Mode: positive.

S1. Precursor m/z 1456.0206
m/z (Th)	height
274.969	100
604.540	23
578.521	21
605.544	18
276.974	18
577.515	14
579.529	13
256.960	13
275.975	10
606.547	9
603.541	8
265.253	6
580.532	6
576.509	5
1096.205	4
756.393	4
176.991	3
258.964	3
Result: Ion formula probably C81H149O17P2+. Another ion of the same compound would help confirm this. RT = 4035 s

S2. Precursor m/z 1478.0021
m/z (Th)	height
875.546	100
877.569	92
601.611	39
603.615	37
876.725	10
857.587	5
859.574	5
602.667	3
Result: Ion formula probably C81H148NaO17P2+. A better scan would help confirm this. Much of the strong signal is not assigned to this ion. RT = 4034 s

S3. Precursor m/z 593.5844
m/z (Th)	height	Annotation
95.085	100	C7H11+
593.586	81	precursor
109.101	68	C8H13+
239.237	61	C16H31O+
97.101	50	C7H13+
123.117	45	C9H15+
297.279	45	C19H37O2+
137.133	30	C10H17+
257.248	27	C16H33O2+
111.117	26	C8H15+
310.309	26
99.117	21	C7H15+
113.132	18	C8H17+
151.148	13	C11H19+
141.164	8	C10H21+
125.132	8	C9H17+
127.149	7	C9H19+
221.225	7
Result: Ion formula probably C39H77O3+. A better scan would help confirm this. Confidence 0.71. RT = 4012 s

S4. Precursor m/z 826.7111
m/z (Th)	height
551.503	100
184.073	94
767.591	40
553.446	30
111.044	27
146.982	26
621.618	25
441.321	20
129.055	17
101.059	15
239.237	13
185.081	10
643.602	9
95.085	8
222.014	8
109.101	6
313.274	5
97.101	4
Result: Small ions: 129.055 C6H9O3+, 109.101 C8H13+, 95.085 C7H11+. RT = 4013 s

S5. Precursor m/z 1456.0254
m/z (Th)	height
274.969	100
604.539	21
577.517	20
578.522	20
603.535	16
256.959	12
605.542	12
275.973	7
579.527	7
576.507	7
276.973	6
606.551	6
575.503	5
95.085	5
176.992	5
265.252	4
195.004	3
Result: Ion formula probably C81H149O17P2+. Another ion of the same compound would help confirm this. RT = 4036 s

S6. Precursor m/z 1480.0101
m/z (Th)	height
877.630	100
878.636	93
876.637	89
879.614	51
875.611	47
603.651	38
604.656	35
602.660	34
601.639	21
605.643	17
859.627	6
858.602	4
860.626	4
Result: Ion formula probably C81H148NaO17P2+. The selected precursor is its M+2 isotope peak. RT = 4007 s

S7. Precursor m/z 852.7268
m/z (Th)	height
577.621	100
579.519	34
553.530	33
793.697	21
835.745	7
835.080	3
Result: Ion formula probably C51H98NO8+. A better scan would help confirm this. RT = 4017 s

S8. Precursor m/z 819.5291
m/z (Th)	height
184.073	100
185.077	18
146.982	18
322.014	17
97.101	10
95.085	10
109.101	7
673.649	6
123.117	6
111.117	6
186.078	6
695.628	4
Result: Small ions: 123.117 C9H15+, 111.117 C8H15+, 109.101 C8H13+, 97.101 C7H13+, 95.085 C7H11+. RT = 4004 s

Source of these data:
Source: Homo sapiens
MS platform: LTQ Orbitrap Velos
Preparation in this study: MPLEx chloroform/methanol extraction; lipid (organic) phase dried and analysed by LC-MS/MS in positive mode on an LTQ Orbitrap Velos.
Run details: time: 0 hours; method: lipidomics, positive mode; treatment: icMERS-CoV infection; material: Calu-3 2B4 cells
Project: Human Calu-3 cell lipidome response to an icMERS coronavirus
